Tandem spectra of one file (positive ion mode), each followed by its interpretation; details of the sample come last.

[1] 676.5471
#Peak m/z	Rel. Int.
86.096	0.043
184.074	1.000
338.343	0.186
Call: Probably SM 32:1;O2, C37H75N2O6P, as [M+H]+. What was isolated is the M+1 isotope of that ion. Confidence 0.76. Observed at 1086 s.

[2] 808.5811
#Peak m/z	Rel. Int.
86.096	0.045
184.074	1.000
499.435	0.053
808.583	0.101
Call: Peaks explained: 499.435 C30H59O5+, 184.074 C5H15NO4P+, 86.096 C5H12N+. Probably PC 38:5, C46H82NO8P, as [M+H]+. Confidence 0.82. Observed at 1115 s.

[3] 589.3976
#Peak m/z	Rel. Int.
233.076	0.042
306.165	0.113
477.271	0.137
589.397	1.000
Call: Fragments: 477.271 C25H41N4OS2+, 306.165 C16H24N3OS+, 233.076 C12H13N2OS+. [M+H]+ of C33H56N4OS2; best candidate, uncertain: CCCCCCCCSc1nc(Nc2cc(C(C)(C)C)c(O)c(C(C)(C)C)c2)nc(SCCCCCCCC)n1. Confidence 0.52. Observed at 1311 s.
Possible structures for C33H56N4OS2 [M+H]+ (probability): CCCCCCCCSc1nc(Nc2cc(C(C)(C)C)c(O)c(C(C)(C)C)c2)nc(SCCCCCCCC)n1 (0.52) | CCCCCCCCSc1nc(Nc2ccc(C(C)(C)C)cc2O)nc(SCCCCCCC(C)C(C)(C)C)n1 (0.06) | CCCCCCCCSc1nc(Nc2cc(CCCC)c(O)c(CCCC)c2)nc(SCCCCCCCC)n1 (0.06) | none of these (0.36)

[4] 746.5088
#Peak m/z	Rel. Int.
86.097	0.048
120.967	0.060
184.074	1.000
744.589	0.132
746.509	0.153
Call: Tentative composition C43H73NO7P+. Observed at 1350 s.

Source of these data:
Source: Mus musculus
Instrument: impact II
Preparation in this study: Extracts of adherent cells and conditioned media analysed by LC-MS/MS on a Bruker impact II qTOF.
Treatment: exposed to B. thailandensis
Strain: RAW264.7
Material: cells
Time: 24 h post exposure
Dose: MOI 200
Project: Burkholderia thailandensis-exposed Murine Airway Epithelial and Murine Macrophage Cells and Monocultures
Repository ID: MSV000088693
